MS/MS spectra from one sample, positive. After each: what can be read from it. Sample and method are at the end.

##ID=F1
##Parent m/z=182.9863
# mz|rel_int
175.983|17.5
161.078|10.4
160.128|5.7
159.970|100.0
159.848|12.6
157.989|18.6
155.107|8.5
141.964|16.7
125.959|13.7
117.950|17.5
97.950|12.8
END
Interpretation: Likely inorganic or metal-containing ion. A better scan would help confirm this. tR 114 s.

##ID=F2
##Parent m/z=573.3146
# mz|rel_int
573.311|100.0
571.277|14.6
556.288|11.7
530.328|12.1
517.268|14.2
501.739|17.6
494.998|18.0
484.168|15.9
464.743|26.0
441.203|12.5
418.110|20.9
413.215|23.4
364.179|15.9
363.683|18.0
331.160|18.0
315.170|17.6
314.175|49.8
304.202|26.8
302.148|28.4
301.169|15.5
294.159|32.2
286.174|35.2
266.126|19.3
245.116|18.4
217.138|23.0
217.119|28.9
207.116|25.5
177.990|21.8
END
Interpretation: Losses from the precursor: NH3 to 556.288. Tentative formulas, best first: C31H45N2O8+, score 0.08. tR 148 s.

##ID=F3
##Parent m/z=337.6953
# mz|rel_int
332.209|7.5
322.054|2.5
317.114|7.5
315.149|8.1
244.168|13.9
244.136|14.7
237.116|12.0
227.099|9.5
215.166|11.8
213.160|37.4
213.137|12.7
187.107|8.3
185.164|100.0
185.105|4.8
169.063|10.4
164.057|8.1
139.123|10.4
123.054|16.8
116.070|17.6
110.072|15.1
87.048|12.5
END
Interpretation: By mass alone: 116.070 C5H10NO2+. tR 161 s.

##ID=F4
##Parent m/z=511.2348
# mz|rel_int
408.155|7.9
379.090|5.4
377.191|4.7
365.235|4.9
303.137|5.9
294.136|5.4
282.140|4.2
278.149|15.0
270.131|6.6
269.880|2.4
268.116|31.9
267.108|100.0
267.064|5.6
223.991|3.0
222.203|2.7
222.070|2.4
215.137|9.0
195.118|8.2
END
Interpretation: Tentative composition C28H32N4NaO4+. This ion alone may not settle the call. tR 168 s.
Fragment ions: 195.118 C15H15+; 282.140 C11H21N3NaO4+; 365.235 C22H29N4O+; 377.191 C20H26N4NaO2+; 379.090 C23H16NaO4+

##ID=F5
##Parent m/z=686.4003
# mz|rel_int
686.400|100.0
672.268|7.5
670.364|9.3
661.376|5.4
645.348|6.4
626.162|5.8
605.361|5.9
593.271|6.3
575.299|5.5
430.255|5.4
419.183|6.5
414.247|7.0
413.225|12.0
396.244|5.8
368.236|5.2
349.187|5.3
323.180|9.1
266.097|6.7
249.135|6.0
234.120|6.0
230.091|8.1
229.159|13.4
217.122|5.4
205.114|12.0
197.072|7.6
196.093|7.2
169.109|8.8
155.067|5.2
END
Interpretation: Tentative composition C33H52N9O7+. The call may need more than this one scan. tR 179 s.
Possible structures for C33H51N9O7 [M+H]+ (probability): CCC(C)C(NC(=O)C1CCCN1C(=O)C(Cc1ccccc1)NC(=O)C1CCCN1C(=O)CNC(=O)C(N)CCCNC(=N)N)C(=O)O 25%; none of these 75%
Fragment ions: 169.109 C7H13N4O+; 217.122 C14H17O2+; 229.159 C16H21O+; 575.299 C31H39N6O5+; 605.361 C30H49N6O7+; 670.364 C32H48N9O7+; 686.400 precursor

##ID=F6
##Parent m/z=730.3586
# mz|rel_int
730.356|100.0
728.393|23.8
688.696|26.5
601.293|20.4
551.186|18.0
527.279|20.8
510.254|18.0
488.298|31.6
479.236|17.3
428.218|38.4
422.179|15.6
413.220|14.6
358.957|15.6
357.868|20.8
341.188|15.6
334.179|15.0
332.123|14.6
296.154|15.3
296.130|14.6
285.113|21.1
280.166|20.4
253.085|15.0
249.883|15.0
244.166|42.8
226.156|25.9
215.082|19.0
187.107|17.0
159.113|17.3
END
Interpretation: Ion C35H52N7O8S+, likely [M+H]+ of C35H51N7O8S; structure open. A better scan would help confirm this. tR 180 s.
Possible structures for C35H51N7O8S [M+H]+ (probability): CSCCC(NC(=O)C1CCC(=O)N1)C(=O)N1CCCC1C(=O)NC(Cc1ccccc1)C(=O)N1CCCC1C(=O)NC(CCCCN)C(=O)O (in silico) 18%; none of these 82%
Fragment ions: 159.113 C7H15N2O2+; 187.107 C8H15N2O3+; 551.186 C23H31N6O8S+; 730.356 precursor

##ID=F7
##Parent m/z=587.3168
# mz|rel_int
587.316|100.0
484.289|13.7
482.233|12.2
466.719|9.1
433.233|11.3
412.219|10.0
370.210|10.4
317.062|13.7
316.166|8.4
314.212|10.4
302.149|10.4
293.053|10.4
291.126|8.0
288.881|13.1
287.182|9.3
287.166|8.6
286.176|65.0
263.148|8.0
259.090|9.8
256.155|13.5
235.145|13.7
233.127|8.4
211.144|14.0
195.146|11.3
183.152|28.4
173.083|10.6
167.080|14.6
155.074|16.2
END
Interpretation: Ion C29H43N6O7+, likely [M+H]+ of C29H42N6O7; structure open. A better scan would help confirm this. tR 185 s.
Possible structures for C29H42N6O7 [M+H]+ (probability): CC(C)CC(NC(=O)C1CCCN1C(=O)C(Cc1ccccc1)NC(=O)C1CCCN1C(=O)CN)C(=O)NCC(=O)O (in silico) 10%; CCC(C)C(NC(=O)C1CCCN1C(=O)C(Cc1ccccc1)NC(=O)C1CCCN1C(=O)CN)C(=O)NCC(=O)O (in silico) 5%; none of these 85%
Fragment ions: 167.080 C8H11N2O2+; 211.144 C11H19N2O2+; 233.127 C13H17N2O2+; 291.126 C10H19N4O6+; 302.149 C16H20N3O3+; 314.212 C20H28NO2+; 482.233 C25H32N5O5+; 484.289 C26H38N5O4+; 587.316 precursor

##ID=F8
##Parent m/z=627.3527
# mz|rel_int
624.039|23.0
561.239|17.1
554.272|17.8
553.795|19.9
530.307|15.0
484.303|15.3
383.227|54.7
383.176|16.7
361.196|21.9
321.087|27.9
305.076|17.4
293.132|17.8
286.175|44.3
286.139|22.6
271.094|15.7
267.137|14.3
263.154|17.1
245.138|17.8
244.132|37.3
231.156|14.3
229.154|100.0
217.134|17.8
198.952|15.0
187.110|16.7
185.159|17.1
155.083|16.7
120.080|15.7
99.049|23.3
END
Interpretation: Tentative composition C32H47N6O7+. A better scan would help confirm this. tR 188 s.
Possible structures for C32H46N6O7 [M+H]+ (probability): Isoleucine, L-prolyl-phenylalanyl-prolylglycyl-prolyl-, CCC(C)C(NC(=O)C1CCCN1C(=O)CNC(=O)C1CCCN1C(=O)C(Cc1ccccc1)NC(=O)C1CCCN1)C(=O)O 24%; none of these 76%
Fragment ions: 120.080 C8H10N+; 155.083 C12H11+; 187.110 C13H15O+; 217.134 C13H17N2O+; 229.154 C11H21N2O3+; 244.132 C15H18NO2+; 263.154 C18H19N2+; 286.139 C12H20N3O5+; 286.175 C13H24N3O4+; 383.176 C18H27N2O7+

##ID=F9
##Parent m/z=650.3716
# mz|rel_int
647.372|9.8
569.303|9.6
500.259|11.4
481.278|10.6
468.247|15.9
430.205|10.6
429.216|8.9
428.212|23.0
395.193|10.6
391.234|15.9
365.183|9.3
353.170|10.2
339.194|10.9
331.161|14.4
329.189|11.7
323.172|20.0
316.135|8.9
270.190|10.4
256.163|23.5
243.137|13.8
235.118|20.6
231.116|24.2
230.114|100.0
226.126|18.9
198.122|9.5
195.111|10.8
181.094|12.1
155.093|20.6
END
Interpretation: Tentative formulas, best first: C31H56NO13+, score 0.16. tR 189 s.

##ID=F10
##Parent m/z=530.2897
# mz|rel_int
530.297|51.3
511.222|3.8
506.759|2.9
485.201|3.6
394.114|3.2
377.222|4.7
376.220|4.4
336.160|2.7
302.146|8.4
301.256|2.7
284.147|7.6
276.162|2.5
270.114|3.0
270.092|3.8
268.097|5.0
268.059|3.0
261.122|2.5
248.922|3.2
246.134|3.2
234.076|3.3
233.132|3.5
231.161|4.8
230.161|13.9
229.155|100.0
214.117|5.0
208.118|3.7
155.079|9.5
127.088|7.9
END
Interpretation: Tentatively CCC(C)C(NC(=O)C1CCCN1C(=O)CNC(=O)C1CCCN1C(=O)C(N)Cc1ccccc1)C(=O)O or a related isomer (C27H39N5O6, [M+H]+). A better scan would help confirm this. tR 192 s.
Possible structures for C27H39N5O6 [M+H]+ (probability): CCC(C)C(NC(=O)C1CCCN1C(=O)CNC(=O)C1CCCN1C(=O)C(N)Cc1ccccc1)C(=O)O 29%; CC(C)CC(NC(=O)C1CCCN1C(=O)CNC(=O)C1CCCN1C(=O)C(N)Cc1ccccc1)C(=O)O (in silico) 7%; CCC(C)C(NC(=O)C1CCCN1C(=O)C(Cc1ccccc1)NC(=O)C1CCCN1C(=O)CN)C(=O)O 3%; none of these 61%
Fragment ions: 127.088 C6H11N2O+; 214.117 C9H16N3O3+; 229.155 C11H21N2O3+; 268.097 C16H14NO3+; 377.222 C24H29N2O2+; 530.297 precursor

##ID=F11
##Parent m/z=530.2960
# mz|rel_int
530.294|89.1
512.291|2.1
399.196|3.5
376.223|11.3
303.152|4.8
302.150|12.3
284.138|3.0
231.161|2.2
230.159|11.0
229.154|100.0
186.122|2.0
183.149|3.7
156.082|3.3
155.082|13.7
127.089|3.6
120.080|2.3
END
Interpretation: Tentatively CCC(C)C(NC(=O)C1CCCN1C(=O)CNC(=O)C1CCCN1C(=O)C(N)Cc1ccccc1)C(=O)O or a related isomer (C27H39N5O6, [M+H]+). Class: Polypeptides. tR 196 s.
Possible structures for C27H39N5O6 [M+H]+ (probability): CCC(C)C(NC(=O)C1CCCN1C(=O)CNC(=O)C1CCCN1C(=O)C(N)Cc1ccccc1)C(=O)O 36%; CC(C)CC(NC(=O)C1CCCN1C(=O)CNC(=O)C1CCCN1C(=O)C(N)Cc1ccccc1)C(=O)O (in silico) 8%; CCC(C)C(NC(=O)C1CCCN1C(=O)C(Cc1ccccc1)NC(=O)C1CCCN1C(=O)CN)C(=O)O 4%; none of these 52%
Fragment ions: 155.082 C7H11N2O2+; 229.154 C11H21N2O3+; 302.150 C16H20N3O3+; 530.294 precursor

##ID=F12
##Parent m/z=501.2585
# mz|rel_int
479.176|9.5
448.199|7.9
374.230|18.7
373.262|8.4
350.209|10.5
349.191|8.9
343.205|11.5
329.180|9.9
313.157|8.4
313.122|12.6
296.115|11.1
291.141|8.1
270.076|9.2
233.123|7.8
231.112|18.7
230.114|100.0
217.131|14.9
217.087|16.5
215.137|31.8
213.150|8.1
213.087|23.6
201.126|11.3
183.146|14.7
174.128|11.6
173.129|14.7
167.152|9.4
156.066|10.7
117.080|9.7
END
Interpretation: Unknown. tR 196 s.

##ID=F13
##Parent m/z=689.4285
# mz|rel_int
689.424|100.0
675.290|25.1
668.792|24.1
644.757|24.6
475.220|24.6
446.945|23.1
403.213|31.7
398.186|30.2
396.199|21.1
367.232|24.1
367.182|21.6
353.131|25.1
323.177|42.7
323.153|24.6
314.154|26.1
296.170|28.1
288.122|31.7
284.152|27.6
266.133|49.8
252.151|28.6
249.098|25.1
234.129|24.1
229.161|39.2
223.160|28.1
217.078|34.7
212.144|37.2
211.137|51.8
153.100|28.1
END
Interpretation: Ion C34H57N8O7+, likely [M+H]+ of C34H56N8O7; structure open. A better scan would help confirm this. tR 198 s.
Possible structures for C34H56N8O7 [M+H]+ (probability): CC(C)CC(NC(=O)C1CCCN1C(=O)C(CC(C)C)NC(=O)C1CCCN1C(=O)C(CC(C)C)NC(=O)C(N)Cc1cnc[nH]1)C(=O)O 22%; none of these 78%
Fragment ions: 252.151 C16H18N3+; 398.186 C18H28N3O7+; 475.220 C23H31N4O7+; 689.424 precursor

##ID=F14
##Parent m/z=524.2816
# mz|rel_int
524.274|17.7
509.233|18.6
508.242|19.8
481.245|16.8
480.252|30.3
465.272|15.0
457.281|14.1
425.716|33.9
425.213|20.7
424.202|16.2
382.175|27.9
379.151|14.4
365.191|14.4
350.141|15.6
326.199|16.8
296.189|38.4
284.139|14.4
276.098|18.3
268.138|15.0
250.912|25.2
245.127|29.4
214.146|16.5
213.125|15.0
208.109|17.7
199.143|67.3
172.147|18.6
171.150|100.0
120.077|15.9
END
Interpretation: Unknown. tR 200 s.

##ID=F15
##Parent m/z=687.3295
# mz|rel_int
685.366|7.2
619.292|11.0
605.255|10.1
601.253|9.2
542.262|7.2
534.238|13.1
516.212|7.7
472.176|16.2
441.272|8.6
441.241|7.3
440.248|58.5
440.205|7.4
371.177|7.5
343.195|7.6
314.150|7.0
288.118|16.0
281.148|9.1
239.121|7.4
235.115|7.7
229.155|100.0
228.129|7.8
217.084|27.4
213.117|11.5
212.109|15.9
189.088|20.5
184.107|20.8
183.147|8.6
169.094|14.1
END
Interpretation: No annotation. tR 203 s.

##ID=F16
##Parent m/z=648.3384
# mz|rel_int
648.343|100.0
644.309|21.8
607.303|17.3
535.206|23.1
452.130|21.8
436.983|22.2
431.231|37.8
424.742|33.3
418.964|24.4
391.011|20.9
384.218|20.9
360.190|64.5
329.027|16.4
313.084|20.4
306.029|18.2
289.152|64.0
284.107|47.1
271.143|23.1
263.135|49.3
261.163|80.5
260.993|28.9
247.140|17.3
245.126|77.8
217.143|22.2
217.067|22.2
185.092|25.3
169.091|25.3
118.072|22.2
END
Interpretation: Tentative composition C35H46N5O7+. A better scan would help confirm this. tR 207 s.
Fragment ions: 185.092 C8H13N2O3+; 247.140 C9H19N4O4+; 261.163 C20H21+; 271.143 C16H19N2O2+; 284.107 C20H14NO+; 648.343 precursor

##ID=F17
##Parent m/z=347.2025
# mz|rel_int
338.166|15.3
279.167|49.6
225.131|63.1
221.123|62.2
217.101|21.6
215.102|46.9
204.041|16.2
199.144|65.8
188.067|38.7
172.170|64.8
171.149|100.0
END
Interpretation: Not annotated. tR 214 s.

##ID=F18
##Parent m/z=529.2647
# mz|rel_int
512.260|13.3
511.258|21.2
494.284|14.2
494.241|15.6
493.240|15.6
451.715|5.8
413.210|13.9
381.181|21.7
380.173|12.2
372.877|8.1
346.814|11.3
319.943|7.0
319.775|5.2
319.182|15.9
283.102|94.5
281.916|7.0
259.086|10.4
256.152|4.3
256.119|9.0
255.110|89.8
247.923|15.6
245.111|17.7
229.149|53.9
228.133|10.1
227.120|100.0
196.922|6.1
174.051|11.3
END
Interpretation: Losses from the precursor: H2O to 511.258, 2 H2O to 493.240. Tentative formulas, best first: C30H38N2NaO5+, score 0.11. tR 233 s.

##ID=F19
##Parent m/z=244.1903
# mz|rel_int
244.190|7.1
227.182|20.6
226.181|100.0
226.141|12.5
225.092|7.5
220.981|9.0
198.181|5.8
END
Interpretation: Ion C13H26NO3+, likely [M+H]+ of C13H25NO3; structure open. A better scan would help confirm this. tR 245 s.
Possible structures for C13H25NO3 [M+H]+ (probability): N-Undecanoylglycine, CCCCCCCCCCC(=O)NCC(=O)O 42%; none of these 58%
Fragment ions: 226.181 C13H24NO2+; 244.190 precursor

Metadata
Sample origin: Staphylococcus aureus
Mass spectrometer: maXis
Extract: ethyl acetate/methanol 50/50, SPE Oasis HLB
Material: bacterial isolate extract
Clinical group: atopic dermatitis
Title: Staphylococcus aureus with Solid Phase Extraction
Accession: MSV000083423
